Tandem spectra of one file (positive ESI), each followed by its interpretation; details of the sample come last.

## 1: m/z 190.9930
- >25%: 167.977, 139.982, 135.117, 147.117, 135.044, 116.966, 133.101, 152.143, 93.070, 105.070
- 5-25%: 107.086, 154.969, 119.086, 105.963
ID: Reads as inorganic or metal-containing ion. A better scan would help confirm this. Confidence 0.78. RT = 3.1 min

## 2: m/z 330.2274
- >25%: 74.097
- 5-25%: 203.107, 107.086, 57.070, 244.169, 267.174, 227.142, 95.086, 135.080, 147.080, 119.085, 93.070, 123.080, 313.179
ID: Tentative composition C17H32NO5+. Confidence 0.77. RT = 3.1 min.
Annotated peaks: 57.070 C4H9+; 93.070 C7H9+; 95.086 C7H11+; 107.086 C8H11+; 119.085 C9H11+; 123.080 C8H11O+; 135.080 C9H11O+; 147.080 C10H11O+; 244.169 C16H22NO+

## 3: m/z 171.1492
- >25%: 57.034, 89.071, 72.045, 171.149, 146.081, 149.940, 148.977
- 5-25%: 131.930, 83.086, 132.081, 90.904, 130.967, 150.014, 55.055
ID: C9H19N2O+; most likely C9H18N2O as [M+H]+. No structure assigned. Confidence 0.81. RT = 3.1 min.
Annotated peaks: 55.055 C4H7+; 57.034 C3H5O+; 72.045 C3H6NO+; 83.086 C6H11+; 89.071 C3H9N2O+; 171.149 precursor

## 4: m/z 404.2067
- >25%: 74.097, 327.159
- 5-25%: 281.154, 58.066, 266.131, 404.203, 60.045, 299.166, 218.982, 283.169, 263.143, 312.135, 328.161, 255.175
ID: Tentative composition C22H30NO6+. Confidence 0.77. RT = 3.1 min.
Annotated peaks: 58.066 C3H8N+; 60.045 C2H6NO+; 74.097 C4H12N+; 255.175 C18H23O+; 263.143 C19H19O+; 266.131 C18H18O2+•; 281.154 C19H21O2+; 283.169 C19H23O2+; 299.166 C19H23O3+; 312.135 C19H20O4+•; 404.203 precursor

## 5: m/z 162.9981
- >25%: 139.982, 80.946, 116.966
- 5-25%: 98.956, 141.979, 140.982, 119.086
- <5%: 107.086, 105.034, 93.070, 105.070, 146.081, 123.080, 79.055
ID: Reads as inorganic or metal-containing ion. Confidence 0.80. RT = 3.1 min

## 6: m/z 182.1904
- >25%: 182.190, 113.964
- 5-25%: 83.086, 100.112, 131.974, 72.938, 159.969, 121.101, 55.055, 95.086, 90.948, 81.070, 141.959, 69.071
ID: The ion is C12H24N+. RT = 3.1 min

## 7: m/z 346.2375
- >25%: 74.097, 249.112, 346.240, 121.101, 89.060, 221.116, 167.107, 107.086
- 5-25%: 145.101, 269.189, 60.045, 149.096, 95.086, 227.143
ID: Tentative composition C21H32NO3+. Confidence 0.84. RT = 3.1 min.
Annotated peaks: 60.045 C2H6NO+; 74.097 C4H12N+; 95.086 C7H11+; 107.086 C8H11+; 167.107 C10H15O2+; 227.143 C16H19O+; 346.240 precursor

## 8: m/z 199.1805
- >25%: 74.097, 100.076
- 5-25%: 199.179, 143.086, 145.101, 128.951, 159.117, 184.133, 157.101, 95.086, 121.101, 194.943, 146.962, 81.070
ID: Tentative composition C11H23N2O+. Confidence 0.60. RT = 3.1 min.
Annotated peaks: 74.097 C4H12N+; 81.070 C6H9+; 95.086 C7H11+; 100.076 C5H10NO+; 199.179 precursor

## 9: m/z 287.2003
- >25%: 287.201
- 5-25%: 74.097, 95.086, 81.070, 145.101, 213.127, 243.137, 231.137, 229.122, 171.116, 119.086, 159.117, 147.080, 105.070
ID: The ion is C19H27O2+. Confidence 1.00. RT = 3.1 min.
Annotated peaks: 81.070 C6H9+; 95.086 C7H11+; 105.070 C8H9+; 119.086 C9H11+; 147.080 C10H11O+; 171.116 C13H15+; 213.127 C15H17O+; 229.122 C15H17O2+; 231.137 C15H19O2+; 243.137 C16H19O2+; 287.201 precursor

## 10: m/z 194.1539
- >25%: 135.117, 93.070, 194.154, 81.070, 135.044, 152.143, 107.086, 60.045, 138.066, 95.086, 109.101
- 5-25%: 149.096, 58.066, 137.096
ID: C12H20NO+; most likely C12H19NO as [M+H]+. No structure assigned. Confidence 0.80. RT = 3.2 min.
Annotated peaks: 58.066 C3H8N+; 60.045 C2H6NO+; 81.070 C6H9+; 93.070 C7H9+; 95.086 C7H11+; 107.086 C8H11+; 109.101 C8H13+; 137.096 C9H13O+; 152.143 C10H18N+; 194.154 precursor

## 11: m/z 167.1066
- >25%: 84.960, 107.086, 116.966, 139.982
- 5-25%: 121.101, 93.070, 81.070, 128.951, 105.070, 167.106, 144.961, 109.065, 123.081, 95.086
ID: C10H15O2+; most likely C10H14O2 as [M+H]+. No structure assigned. Confidence 0.97. RT = 3.2 min.
Annotated peaks: 81.070 C6H9+; 93.070 C7H9+; 95.086 C7H11+; 105.070 C8H9+; 107.086 C8H11+; 109.065 C7H9O+; 123.081 C8H11O+; 167.106 precursor

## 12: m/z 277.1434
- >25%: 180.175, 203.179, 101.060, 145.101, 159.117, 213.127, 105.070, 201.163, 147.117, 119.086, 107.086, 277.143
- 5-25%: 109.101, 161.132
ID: Tentative composition C16H21O4+. Confidence 0.65. RT = 3.2 min.
Annotated peaks: 101.060 C5H9O2+; 105.070 C8H9+; 107.086 C8H11+; 109.101 C8H13+; 119.086 C9H11+; 161.132 C12H17+; 213.127 C15H17O+; 277.143 precursor

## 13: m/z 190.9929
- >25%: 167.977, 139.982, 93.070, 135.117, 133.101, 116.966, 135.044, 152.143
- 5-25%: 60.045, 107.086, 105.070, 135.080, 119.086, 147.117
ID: Reads as inorganic or metal-containing ion. A better scan would help confirm this. Confidence 0.78. RT = 3.2 min

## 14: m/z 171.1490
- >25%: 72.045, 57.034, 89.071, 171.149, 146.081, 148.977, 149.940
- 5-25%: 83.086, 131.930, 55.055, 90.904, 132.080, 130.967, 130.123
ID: C9H19N2O+; most likely C9H18N2O as [M+H]+. No structure assigned. Confidence 0.81. RT = 3.2 min.
Annotated peaks: 55.055 C4H7+; 57.034 C3H5O+; 72.045 C3H6NO+; 83.086 C6H11+; 89.071 C3H9N2O+; 130.123 C7H16NO+; 171.149 precursor

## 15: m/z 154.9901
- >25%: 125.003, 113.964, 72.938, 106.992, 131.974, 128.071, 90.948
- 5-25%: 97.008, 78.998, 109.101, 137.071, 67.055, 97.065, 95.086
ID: Reads as iron adduct ion (FeC4H7N2O+). Confidence 0.90. RT = 3.2 min

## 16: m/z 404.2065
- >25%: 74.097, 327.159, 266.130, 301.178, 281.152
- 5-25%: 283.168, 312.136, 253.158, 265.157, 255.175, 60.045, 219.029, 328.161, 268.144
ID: Tentative composition C22H30NO6+. Confidence 0.77. RT = 3.2 min.
Annotated peaks: 60.045 C2H6NO+; 74.097 C4H12N+; 219.029 C11H7O5+; 255.175 C18H23O+; 266.130 C18H18O2+•; 312.136 C19H20O4+•; 327.159 C20H23O4+

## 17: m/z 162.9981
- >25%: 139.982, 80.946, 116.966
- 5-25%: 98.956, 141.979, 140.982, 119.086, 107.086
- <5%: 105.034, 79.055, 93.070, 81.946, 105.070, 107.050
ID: Reads as inorganic or metal-containing ion. Confidence 0.80. RT = 3.2 min

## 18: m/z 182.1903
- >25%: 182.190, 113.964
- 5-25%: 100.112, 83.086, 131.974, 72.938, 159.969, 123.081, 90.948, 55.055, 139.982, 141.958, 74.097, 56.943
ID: The ion is C12H24N+. RT = 3.2 min

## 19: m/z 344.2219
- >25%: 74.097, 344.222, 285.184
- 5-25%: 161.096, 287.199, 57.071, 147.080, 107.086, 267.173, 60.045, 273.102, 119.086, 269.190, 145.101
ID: Tentative composition C21H30NO3+. Confidence 0.79. RT = 3.2 min.
Annotated peaks: 57.071 C4H9+; 60.045 C2H6NO+; 74.097 C4H12N+; 107.086 C8H11+; 119.086 C9H11+; 147.080 C10H11O+; 161.096 C11H13O+; 269.190 C19H25O+; 344.222 precursor

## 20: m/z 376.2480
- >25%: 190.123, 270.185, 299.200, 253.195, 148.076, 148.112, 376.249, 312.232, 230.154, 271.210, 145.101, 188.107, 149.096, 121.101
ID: The ion is C22H34NO4+. A better scan would help confirm this. Confidence 0.98. RT = 3.2 min.
Annotated peaks: 148.076 C9H10NO+; 148.112 C10H14N+; 188.107 C12H14NO+; 190.123 C12H16NO+; 230.154 C15H20NO+; 253.195 C19H25+; 270.185 C18H24NO+; 299.200 C20H27O2+; 312.232 C21H30NO+; 376.249 precursor

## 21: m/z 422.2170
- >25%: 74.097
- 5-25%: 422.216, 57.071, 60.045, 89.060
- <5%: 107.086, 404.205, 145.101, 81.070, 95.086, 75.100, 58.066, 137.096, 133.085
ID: Tentative composition C22H32NO7+. Confidence 0.51. RT = 3.3 min.
Annotated peaks: 57.071 C4H9+; 60.045 C2H6NO+; 74.097 C4H12N+; 89.060 C4H9O2+; 107.086 C8H11+; 422.216 precursor

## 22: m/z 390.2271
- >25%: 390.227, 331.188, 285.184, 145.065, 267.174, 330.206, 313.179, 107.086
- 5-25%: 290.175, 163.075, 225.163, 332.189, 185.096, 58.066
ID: Tentative composition C22H32NO5+. Confidence 0.67. RT = 3.3 min.
Annotated peaks: 58.066 C3H8N+; 107.086 C8H11+; 145.065 C10H9O+; 163.075 C10H11O2+; 185.096 C13H13O+; 225.163 C17H21+; 267.174 C19H23O+; 290.175 C17H24NO3+; 390.227 precursor

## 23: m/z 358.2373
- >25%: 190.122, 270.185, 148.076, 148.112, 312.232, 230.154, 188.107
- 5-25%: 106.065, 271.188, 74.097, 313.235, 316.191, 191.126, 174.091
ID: Tentatively CC(=O)Nc1cc2c(cc1C(C)C)CCC1C(C)(C(=O)O)CCCC21C or a related isomer (C22H31NO3, [M+H]+). Class: Prenol lipids. Confidence 0.52. RT = 3.3 min.
Possible structures for C22H31NO3 [M+H]+ (probability): CC(=O)Nc1cc2c(cc1C(C)C)CCC1C(C)(C(=O)O)CCCC21C (0.18); other (0.82)
Annotated peaks: 74.097 C4H12N+; 106.065 C7H8N+; 148.076 C9H10NO+; 148.112 C10H14N+; 174.091 C11H12NO+; 188.107 C12H14NO+; 190.122 C12H16NO+; 230.154 C15H20NO+; 270.185 C18H24NO+; 312.232 C21H30NO+; 316.191 C19H26NO3+

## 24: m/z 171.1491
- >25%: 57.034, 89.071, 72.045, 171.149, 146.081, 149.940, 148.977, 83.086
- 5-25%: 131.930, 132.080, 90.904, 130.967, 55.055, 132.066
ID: C9H19N2O+; most likely C9H18N2O as [M+H]+. No structure assigned. Confidence 0.81. RT = 3.3 min.
Annotated peaks: 55.055 C4H7+; 57.034 C3H5O+; 72.045 C3H6NO+; 83.086 C6H11+; 89.071 C3H9N2O+; 171.149 precursor

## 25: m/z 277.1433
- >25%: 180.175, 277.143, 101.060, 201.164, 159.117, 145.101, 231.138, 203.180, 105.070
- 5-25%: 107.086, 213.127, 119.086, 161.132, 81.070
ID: Tentative composition C16H21O4+. Confidence 0.65. RT = 3.3 min.
Annotated peaks: 81.070 C6H9+; 101.060 C5H9O2+; 105.070 C8H9+; 107.086 C8H11+; 119.086 C9H11+; 161.132 C12H17+; 213.127 C15H17O+; 231.138 C15H19O2+; 277.143 precursor

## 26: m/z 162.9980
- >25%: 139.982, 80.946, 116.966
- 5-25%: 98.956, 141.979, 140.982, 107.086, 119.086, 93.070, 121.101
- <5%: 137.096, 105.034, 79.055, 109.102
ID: Reads as inorganic or metal-containing ion. Confidence 0.80. RT = 3.3 min

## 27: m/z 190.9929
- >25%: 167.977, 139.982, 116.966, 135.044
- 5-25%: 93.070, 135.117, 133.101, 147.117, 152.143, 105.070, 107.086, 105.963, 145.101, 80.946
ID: Reads as inorganic or metal-containing ion. Confidence 0.80. RT = 3.3 min

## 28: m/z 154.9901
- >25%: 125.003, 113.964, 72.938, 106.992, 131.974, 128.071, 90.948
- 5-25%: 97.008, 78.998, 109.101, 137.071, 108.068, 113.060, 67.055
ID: Reads as iron adduct ion (FeC4H7N2O+). Confidence 0.90. RT = 3.3 min

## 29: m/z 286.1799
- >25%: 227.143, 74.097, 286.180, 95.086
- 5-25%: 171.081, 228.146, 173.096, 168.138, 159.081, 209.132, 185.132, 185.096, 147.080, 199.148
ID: C18H24NO2+; most likely C18H23NO2 as [M+H]+. No structure assigned. Confidence 0.75. RT = 3.3 min.
Annotated peaks: 74.097 C4H12N+; 95.086 C7H11+; 147.080 C10H11O+; 159.081 C11H11O+; 168.138 C10H18NO+; 171.081 C12H11O+; 173.096 C12H13O+; 185.096 C13H13O+; 185.132 C14H17+; 199.148 C15H19+; 209.132 C16H17+; 227.143 C16H19O+; 286.180 precursor

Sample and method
Source given for the study: environmental samples
Instrument: Q Exactive HF
Study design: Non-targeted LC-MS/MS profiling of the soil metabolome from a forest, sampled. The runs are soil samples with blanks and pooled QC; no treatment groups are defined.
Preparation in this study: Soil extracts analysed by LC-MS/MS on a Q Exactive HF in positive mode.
Material: forest soil
Method: positive mode LC-MS/MS, Q Exactive HF
Setting: forest
Dataset: Tuebingen Forest Soil Meta-Metabolome
Repository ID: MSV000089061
